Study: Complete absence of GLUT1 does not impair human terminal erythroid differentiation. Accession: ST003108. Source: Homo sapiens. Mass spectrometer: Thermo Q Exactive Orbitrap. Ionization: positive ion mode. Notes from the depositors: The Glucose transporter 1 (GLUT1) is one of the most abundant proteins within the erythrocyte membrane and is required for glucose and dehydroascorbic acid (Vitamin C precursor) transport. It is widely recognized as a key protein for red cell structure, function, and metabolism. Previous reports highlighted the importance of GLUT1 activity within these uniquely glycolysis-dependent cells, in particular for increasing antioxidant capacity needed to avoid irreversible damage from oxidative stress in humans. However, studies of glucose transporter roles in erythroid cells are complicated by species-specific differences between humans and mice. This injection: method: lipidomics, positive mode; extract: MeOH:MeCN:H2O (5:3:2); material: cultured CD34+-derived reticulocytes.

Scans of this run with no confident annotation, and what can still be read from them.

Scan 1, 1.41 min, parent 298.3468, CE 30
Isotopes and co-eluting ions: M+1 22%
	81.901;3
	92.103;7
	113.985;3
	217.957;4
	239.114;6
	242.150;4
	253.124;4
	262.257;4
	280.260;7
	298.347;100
Best ion formula, uncertain: C20H44N+.

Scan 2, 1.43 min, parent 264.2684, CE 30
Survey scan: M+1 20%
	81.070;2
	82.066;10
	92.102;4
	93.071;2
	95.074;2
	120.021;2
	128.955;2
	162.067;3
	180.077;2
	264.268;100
Best ion formula, uncertain: C18H34N+. Estimated probability 0.82.
Annotated peaks: 264.268 = C18H34N+ precursor; 93.071 = C7H9+; 82.066 = C5H8N+; 81.070 = C6H9+
Possible structures for C18H33N [M+H]+ (probability): 3-tetradecyl-1H-pyrrole, CCCCCCCCCCCCCCc1cc[nH]c1: 9%; octadec-3-enenitrile, CCCCCCCCCCCCCCC=CCC#N: 4%; 2-methyl-3-tridecyl-1H-pyrrole, CCCCCCCCCCCCCc1cc[nH]c1C: 3%; other: 84%

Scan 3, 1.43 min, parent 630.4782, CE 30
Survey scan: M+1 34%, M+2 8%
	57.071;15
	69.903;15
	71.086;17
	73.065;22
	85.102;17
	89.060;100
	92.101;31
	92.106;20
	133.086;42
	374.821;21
[M+NH4]+ of C31H64O11; a weak lead is CCCCCCCCCCCOCCOCCOCCOCCOCCOCCOCCOCCOCCOCCO or something close to it. Estimated probability 0.55.
Annotated peaks: 133.086 = C6H13O3+; 89.060 = C4H9O2+; 85.102 = C6H13+; 73.065 = C4H9O+; 71.086 = C5H11+; 57.071 = C4H9+
Possible structures for C31H64O11 [M+NH4]+ (probability): CCCCCCCCCCCOCCOCCOCCOCCOCCOCCOCCOCCOCCOCCO: 55%; other: 45%

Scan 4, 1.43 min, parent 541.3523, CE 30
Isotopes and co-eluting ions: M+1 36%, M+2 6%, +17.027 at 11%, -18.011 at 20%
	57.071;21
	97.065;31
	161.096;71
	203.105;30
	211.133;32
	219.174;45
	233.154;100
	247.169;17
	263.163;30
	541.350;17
Not annotated.

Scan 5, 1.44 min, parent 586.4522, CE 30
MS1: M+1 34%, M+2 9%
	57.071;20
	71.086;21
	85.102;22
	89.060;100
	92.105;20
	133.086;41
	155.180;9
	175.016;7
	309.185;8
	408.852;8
[M+NH4]+ of C29H60O10; a weak lead is CCCCCCCCCCCOCCOCCOCCOCCOCCOCCOCCOCCOCCO or something close to it. Estimated probability 0.50.
Annotated peaks: 155.180 = C11H23+; 133.086 = C6H13O3+; 89.060 = C4H9O2+; 85.102 = C6H13+; 71.086 = C5H11+; 57.071 = C4H9+
Possible structures for C29H60O10 [M+NH4]+ (probability): CCCCCCCCCCCOCCOCCOCCOCCOCCOCCOCCOCCOCCO: 50%; other: 50%

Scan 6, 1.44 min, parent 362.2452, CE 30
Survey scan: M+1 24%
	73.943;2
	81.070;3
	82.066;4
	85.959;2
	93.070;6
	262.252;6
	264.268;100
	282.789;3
Probably SPBP 18:1;O2, C18H38NO5P, as [M+H-H2O]+. Estimated probability 0.82.
Annotated peaks: 264.268 = C18H34N+ (loss of H3PO4); 93.070 = C7H9+; 82.066 = C5H8N+

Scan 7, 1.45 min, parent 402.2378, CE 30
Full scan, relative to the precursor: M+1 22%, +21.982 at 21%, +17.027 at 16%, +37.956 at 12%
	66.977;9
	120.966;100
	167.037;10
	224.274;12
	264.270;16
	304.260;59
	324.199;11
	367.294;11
Composition C18H38NNaO5P+; not identified further. Much of the strong signal is not assigned to this ion.

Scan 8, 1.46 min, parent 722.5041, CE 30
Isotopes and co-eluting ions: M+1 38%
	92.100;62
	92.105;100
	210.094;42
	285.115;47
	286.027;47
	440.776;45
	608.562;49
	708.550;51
Composition C37H72NO12+; not identified further. This scan alone may not settle the call. Much of the strong signal is not assigned to this ion.

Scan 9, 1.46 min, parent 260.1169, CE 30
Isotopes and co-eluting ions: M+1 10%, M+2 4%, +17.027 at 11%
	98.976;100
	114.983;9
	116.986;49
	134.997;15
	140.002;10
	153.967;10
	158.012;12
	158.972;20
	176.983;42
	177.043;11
Reads as calcium adduct ion (CaC10H22NO4+). Estimated probability 0.93.

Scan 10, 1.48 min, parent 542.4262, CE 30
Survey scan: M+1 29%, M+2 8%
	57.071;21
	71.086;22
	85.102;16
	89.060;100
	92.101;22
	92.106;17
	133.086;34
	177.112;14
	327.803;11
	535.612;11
[M+NH4]+ of C27H56O9; a weak lead is CCCCCCCCCCCOCCOCCOCCOCCOCCOCCOCCOCCO or something close to it. Estimated probability 0.53.
Annotated peaks: 177.112 = C8H17O4+; 133.086 = C6H13O3+; 89.060 = C4H9O2+; 85.102 = C6H13+; 71.086 = C5H11+; 57.071 = C4H9+
Possible structures for C27H56O9 [M+NH4]+ (probability): CCCCCCCCCCCOCCOCCOCCOCCOCCOCCOCCOCCO: 53%; CCCCCCCCCCCCOCOCCOCCOCCOCCOCCOCCOCCO: 4%; CCCCCCCCCCCCCOC(O)COCCOCCOCCOCCOCCOCCO (in silico): 3%; other: 40%

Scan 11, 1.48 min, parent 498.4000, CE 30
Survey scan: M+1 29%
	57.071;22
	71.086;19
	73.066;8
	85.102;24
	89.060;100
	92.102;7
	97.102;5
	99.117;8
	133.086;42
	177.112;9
[M+NH4]+ of C25H52O8; a weak lead is CCCCCCCCCCCOCCOCCOCCOCCOCCOCCOCCO or something close to it. Estimated probability 0.69.
Annotated peaks: 177.112 = C8H17O4+; 133.086 = C6H13O3+; 99.117 = C7H15+; 97.102 = C7H13+; 89.060 = C4H9O2+; 85.102 = C6H13+; 73.066 = C4H9O+; 71.086 = C5H11+; 57.071 = C4H9+
Possible structures for C25H52O8 [M+NH4]+ (probability): CCCCCCCCCCCOCCOCCOCCOCCOCCOCCOCCO: 69%; other: 31%

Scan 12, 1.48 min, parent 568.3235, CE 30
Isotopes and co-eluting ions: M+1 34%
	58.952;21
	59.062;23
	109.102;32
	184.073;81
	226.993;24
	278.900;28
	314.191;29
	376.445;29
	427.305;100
Mass differences fit C2H8NO4P to 427.305.

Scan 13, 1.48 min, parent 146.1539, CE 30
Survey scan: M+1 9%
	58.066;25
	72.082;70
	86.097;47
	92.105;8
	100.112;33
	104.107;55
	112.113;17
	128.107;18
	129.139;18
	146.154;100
Ion C8H20NO+, likely [M+H]+ of C8H19NO; structure open. Estimated probability 0.86.
Annotated peaks: 146.154 = C8H20NO+ precursor; 112.113 = C7H14N+ (loss of CH6O); 104.107 = C5H14NO+ (loss of C3H6); 100.112 = C6H14N+ (loss of C2H6O); 86.097 = C5H12N+ (loss of C3H8O); 72.082 = C4H10N+ (loss of C4H10O); 58.066 = C3H8N+ (loss of C5H12O)

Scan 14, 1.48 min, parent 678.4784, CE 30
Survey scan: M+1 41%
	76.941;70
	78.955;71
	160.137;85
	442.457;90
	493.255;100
Best ion formula, uncertain: C35H68NO11+. This scan alone may not settle the call. Much of the strong signal is not assigned to this ion.

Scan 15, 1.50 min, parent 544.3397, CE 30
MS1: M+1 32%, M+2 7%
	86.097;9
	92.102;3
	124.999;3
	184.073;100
Tentatively the lipid LPC 20:4 (C28H50NO7P, [M+H]+). Estimated probability 0.52.
Annotated peaks: 184.073 = C5H15NO4P+; 86.097 = C5H12N+
